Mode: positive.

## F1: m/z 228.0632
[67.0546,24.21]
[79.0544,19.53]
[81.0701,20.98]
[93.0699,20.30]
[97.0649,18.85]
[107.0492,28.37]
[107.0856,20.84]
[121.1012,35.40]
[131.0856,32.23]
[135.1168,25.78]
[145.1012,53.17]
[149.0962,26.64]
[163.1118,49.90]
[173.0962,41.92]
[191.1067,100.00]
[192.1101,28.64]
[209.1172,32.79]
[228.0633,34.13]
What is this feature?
Composition C11H11NNaO3+; not identified further. This ion alone may not settle the call. Much of the strong signal is not assigned to this ion. RT = 158 s

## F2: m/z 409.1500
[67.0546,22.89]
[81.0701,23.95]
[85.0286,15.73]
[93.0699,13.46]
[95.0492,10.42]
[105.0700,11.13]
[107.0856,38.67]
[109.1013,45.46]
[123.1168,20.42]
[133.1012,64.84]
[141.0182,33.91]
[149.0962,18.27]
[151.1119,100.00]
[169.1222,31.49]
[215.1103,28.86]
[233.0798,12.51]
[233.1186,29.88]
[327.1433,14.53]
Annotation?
Best ion formula, uncertain: C20H25O9+. This ion alone may not settle the call. Estimated probability 0.50. RT = 159 s.
Fragment ions: 67.0546 C5H7+; 81.0701 C6H9+; 85.0286 C4H5O2+; 93.0699 C7H9+; 95.0492 C6H7O+; 105.0700 C8H9+; 107.0856 C8H11+; 109.1013 C8H13+; 123.1168 C9H15+; 133.1012 C10H13+; 141.0182 C6H5O4+; 149.0962 C10H13O+; 151.1119 C10H15O+; 169.1222 C10H17O2+; 233.0798 C13H13O4+; 233.1186 C14H17O3+; 327.1433 C16H23O7+

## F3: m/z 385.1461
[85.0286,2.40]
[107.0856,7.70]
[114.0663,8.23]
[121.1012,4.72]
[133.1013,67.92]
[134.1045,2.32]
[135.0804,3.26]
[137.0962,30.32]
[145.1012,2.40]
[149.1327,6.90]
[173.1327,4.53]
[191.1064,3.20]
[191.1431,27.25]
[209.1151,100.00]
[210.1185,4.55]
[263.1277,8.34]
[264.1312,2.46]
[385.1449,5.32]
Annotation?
Likely formula C16H26O9 ([M+Na]+, ion C16H26NaO9+). Estimated probability 0.88. RT = 157 s.
Fragment ions: 107.0856 C8H11+; 121.1012 C9H13+; 133.1013 C10H13+; 137.0962 C9H13O+; 149.1327 C11H17+; 173.1327 C13H17+; 191.1431 C13H19O+; 209.1151 C10H18NaO3+; 263.1277 C15H19O4+; 385.1449 C16H26NaO9+ precursor

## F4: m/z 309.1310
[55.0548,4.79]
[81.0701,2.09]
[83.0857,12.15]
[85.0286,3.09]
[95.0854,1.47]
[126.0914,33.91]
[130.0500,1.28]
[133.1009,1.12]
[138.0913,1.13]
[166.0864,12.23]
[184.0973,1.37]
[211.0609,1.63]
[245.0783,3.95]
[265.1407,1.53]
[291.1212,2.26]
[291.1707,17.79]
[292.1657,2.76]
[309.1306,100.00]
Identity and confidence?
Best ion formula, uncertain: C14H22NaO6+. This ion alone may not settle the call. RT = 156 s

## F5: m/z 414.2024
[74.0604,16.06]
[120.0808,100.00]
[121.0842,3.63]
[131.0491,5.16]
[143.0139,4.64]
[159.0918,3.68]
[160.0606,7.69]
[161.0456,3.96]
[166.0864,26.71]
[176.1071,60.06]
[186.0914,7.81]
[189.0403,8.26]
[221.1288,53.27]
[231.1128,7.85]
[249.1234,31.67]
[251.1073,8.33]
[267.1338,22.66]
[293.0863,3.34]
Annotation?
Likely Phe-Thr-Phe, CC(O)C(NC(=O)C(N)Cc1ccccc1)C(=O)NC(Cc1ccccc1)C(=O)O or a close isomer (C22H27N3O5, [M+H]+). Class: Polypeptides. Estimated probability 0.74. RT = 159 s.
Candidates for C22H27N3O5 [M+H]+, with the chance of each: Phe-Thr-Phe, CC(O)C(NC(=O)C(N)Cc1ccccc1)C(=O)NC(Cc1ccccc1)C(=O)O (74%); none of these (26%)
Fragment ions: 74.0604 C3H8NO+; 120.0808 C8H10N+; 131.0491 C9H7O+; 160.0606 C6H10NO4+; 166.0864 C9H12NO2+; 176.1071 C11H14NO+; 186.0914 C12H12NO+; 221.1288 C12H17N2O2+; 231.1128 C13H15N2O2+; 249.1234 C13H17N2O3+; 251.1073 C17H15O2+; 267.1338 C13H19N2O4+

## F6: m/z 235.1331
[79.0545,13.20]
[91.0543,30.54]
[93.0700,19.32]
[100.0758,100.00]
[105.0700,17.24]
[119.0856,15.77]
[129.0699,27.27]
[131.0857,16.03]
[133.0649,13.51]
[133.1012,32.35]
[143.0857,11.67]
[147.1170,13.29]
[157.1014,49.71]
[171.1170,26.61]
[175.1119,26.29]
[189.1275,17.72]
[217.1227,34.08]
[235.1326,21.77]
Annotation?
Composition C14H19O3+; not identified further. Estimated probability 1.00. RT = 156 s.
Fragment ions: 79.0545 C6H7+; 91.0543 C7H7+; 93.0700 C7H9+; 105.0700 C8H9+; 119.0856 C9H11+; 129.0699 C10H9+; 131.0857 C10H11+; 133.0649 C9H9O+; 133.1012 C10H13+; 143.0857 C11H11+; 147.1170 C11H15+; 157.1014 C12H13+; 171.1170 C13H15+; 175.1119 C12H15O+; 189.1275 C13H17O+; 217.1227 C14H17O2+; 235.1326 C14H19O3+ precursor

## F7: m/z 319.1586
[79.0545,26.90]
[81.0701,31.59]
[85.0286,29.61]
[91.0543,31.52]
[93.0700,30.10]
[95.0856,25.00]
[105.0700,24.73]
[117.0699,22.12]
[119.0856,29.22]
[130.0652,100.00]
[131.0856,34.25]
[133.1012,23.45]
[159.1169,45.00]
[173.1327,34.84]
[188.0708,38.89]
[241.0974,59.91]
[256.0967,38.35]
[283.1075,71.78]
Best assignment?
Fragments with one fitting formula: 173.1327 C13H17+, 159.1169 C12H15+, 133.1012 C10H13+, 131.0856 C10H11+, 130.0652 C9H8N+, 119.0856 C9H11+, 117.0699 C9H9+, 105.0700 C8H9+, 95.0856 C7H11+, 93.0700 C7H9+, 91.0543 C7H7+, 85.0286 C4H5O2+, 81.0701 C6H9+, 79.0545 C6H7+. Possible markers: 130.0652 (indole methylene), 91.0543 (benzyl or tropylium). RT = 157 s

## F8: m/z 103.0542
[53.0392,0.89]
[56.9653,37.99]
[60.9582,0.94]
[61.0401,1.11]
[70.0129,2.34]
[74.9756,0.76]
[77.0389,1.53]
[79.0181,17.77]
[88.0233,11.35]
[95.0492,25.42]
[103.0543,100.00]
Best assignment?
Best ion formula, uncertain: C8H7+. May be an in-source fragment. RT = 158 s

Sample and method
Sample origin: Homo sapiens
MS platform: Q Exactive
Material: urine
Method: C18 positive ESI, Q Exactive
Extract: methanol
Clinical group: healthy
Title: Amerindians UrbanizationGradient
